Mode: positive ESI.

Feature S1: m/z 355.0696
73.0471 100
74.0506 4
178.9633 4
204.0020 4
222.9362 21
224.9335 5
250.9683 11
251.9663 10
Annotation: Likely siloxane background ion. tR 23.8 min.

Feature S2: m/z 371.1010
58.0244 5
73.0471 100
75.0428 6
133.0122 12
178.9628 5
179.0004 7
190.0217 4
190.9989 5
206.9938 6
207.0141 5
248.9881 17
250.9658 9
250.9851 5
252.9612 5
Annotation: Likely siloxane background ion. tR 23.8 min.

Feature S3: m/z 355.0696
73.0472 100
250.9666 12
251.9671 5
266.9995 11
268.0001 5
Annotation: Likely siloxane background ion. tR 23.8 min.

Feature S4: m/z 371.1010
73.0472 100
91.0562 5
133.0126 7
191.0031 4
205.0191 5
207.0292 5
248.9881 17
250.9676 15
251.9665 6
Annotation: Likely siloxane background ion. tR 23.9 min.

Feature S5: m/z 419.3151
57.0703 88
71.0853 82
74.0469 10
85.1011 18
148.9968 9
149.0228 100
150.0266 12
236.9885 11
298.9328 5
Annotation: Formula candidates: C26H43O4+ (64% of fragment height). Top candidate: [M+H]+ of C26H42O4. If C26H43O4+: assigned ions: 149.0228 C8H5O3+, 85.1011 C6H13+, 71.0853 C5H11+, 57.0703 C4H9+. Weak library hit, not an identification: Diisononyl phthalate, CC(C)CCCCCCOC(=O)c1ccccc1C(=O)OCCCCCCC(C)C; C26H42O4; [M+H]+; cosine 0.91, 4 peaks. tR 24.0 min.

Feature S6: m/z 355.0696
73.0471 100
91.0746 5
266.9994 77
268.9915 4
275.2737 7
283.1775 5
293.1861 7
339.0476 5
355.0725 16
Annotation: Likely siloxane background ion. tR 24.0 min.

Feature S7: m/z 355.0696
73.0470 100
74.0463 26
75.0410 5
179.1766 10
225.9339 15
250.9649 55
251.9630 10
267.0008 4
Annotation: Likely siloxane background ion. tR 24.0 min.

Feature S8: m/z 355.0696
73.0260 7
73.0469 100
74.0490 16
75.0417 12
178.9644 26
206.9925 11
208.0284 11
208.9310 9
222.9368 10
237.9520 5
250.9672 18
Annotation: Likely siloxane background ion. tR 24.0 min.

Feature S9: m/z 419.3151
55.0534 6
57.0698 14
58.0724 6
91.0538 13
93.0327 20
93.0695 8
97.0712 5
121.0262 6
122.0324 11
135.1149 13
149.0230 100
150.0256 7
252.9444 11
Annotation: C26H43O4+; most likely C26H42O4 as [M+H]+. No structure assigned. tR 24.0 min.
Fragment ions: 55.0534: C4H7+; 57.0698: C4H9+; 91.0538: C7H7+; 93.0327: C6H5O+; 93.0695: C7H9+; 149.0230: C8H5O3+

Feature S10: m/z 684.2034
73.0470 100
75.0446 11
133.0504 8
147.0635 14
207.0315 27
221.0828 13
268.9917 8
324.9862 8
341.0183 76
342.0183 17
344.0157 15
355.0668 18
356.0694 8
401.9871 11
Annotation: Likely siloxane background ion. tR 24.0 min.

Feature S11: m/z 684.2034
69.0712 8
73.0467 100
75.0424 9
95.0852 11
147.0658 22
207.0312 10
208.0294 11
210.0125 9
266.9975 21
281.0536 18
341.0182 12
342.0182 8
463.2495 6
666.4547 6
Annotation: Likely siloxane background ion. tR 24.0 min.

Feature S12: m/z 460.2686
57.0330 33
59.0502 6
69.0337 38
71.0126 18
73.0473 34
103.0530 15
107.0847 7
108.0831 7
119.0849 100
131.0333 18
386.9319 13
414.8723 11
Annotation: Ion formula probably C26H38NO6+. This scan alone may not settle the call. tR 24.1 min.
Fragment ions: 57.0330: C3H5O+; 69.0337: C4H5O+; 71.0126: C3H3O2+; 107.0847: C8H11+; 119.0849: C9H11+; 131.0333: C5H7O4+

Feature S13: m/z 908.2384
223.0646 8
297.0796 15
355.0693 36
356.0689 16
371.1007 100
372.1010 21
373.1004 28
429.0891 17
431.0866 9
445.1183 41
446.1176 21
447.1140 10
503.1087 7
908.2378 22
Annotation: Likely siloxane background ion. This scan alone may not settle the call. tR 24.1 min.

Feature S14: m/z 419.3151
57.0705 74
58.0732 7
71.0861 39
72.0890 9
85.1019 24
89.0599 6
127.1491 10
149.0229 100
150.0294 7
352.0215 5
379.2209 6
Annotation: Formula candidates: C26H43O4+ (62% of fragment height). Top candidate: [M+H]+ of C26H42O4. If C26H43O4+: peaks explained: 149.0229 C8H5O3+, 85.1019 C6H13+, 71.0861 C5H11+, 57.0705 C4H9+. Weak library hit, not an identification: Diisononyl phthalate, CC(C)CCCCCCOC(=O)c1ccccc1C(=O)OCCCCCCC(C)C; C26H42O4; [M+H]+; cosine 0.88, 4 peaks. tR 24.1 min.

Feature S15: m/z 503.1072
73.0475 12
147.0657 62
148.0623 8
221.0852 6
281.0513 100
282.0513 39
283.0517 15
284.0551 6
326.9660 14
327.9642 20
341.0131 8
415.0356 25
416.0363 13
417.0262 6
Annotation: Likely siloxane background ion. tR 24.1 min.

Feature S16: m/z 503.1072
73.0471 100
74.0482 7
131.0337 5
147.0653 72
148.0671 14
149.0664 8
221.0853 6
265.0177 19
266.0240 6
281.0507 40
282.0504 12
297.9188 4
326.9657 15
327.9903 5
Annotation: Likely siloxane background ion. tR 24.1 min.

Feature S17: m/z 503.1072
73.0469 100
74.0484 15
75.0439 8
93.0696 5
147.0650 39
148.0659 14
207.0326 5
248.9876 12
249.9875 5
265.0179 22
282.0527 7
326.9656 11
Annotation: Likely siloxane background ion. tR 24.1 min.

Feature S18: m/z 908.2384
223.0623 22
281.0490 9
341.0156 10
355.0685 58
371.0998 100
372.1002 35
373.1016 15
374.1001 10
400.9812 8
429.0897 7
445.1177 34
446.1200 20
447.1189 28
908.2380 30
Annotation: Likely siloxane background ion. This scan alone may not settle the call. tR 24.2 min.

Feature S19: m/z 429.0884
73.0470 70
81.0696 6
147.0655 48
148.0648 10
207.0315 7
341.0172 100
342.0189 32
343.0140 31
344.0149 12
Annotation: Likely siloxane background ion. tR 24.2 min.

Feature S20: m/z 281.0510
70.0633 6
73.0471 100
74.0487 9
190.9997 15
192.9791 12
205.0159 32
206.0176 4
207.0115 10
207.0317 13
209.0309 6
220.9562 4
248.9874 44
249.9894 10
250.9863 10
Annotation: Likely siloxane background ion. tR 24.2 min.

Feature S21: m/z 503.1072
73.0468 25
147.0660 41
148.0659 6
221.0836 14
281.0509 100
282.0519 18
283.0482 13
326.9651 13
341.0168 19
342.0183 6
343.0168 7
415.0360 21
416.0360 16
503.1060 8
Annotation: Likely siloxane background ion. tR 24.2 min.

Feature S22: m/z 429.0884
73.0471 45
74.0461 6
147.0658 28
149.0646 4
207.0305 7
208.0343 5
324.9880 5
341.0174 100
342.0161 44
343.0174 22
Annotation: Likely siloxane background ion. tR 24.2 min.

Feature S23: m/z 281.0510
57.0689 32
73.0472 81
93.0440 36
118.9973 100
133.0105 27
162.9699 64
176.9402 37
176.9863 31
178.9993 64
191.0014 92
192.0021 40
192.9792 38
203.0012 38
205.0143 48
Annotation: Likely siloxane background ion. This scan alone may not settle the call. tR 24.2 min.

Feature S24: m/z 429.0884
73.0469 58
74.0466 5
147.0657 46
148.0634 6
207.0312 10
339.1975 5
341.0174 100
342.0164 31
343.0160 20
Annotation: Likely siloxane background ion. tR 24.2 min.

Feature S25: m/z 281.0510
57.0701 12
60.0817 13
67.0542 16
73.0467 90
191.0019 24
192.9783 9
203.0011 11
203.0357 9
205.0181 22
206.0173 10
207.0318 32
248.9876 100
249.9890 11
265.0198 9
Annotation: Likely siloxane background ion. tR 24.3 min.

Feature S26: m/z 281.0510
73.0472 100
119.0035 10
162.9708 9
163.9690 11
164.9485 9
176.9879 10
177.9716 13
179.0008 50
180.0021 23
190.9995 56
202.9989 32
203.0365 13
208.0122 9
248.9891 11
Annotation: Likely siloxane background ion. This scan alone may not settle the call. tR 24.3 min.

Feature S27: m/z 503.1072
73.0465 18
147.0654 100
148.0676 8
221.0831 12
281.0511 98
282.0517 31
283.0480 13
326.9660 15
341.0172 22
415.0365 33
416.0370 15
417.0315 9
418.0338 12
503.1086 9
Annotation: Likely siloxane background ion. tR 24.3 min.

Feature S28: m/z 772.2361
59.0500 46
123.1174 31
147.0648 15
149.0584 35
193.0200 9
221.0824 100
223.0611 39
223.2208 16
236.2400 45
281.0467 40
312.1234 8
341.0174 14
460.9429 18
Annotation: Fragments with one fitting formula: 123.1174 C9H15+, 59.0500 C3H7O+. tR 24.3 min.

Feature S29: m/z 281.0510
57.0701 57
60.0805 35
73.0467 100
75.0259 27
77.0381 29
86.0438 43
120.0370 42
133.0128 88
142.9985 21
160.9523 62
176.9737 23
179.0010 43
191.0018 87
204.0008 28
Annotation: Likely siloxane background ion. This scan alone may not settle the call. tR 24.3 min.

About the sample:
Instrument: 6545 Q-TOF LC/MS
Run type: blank
Study: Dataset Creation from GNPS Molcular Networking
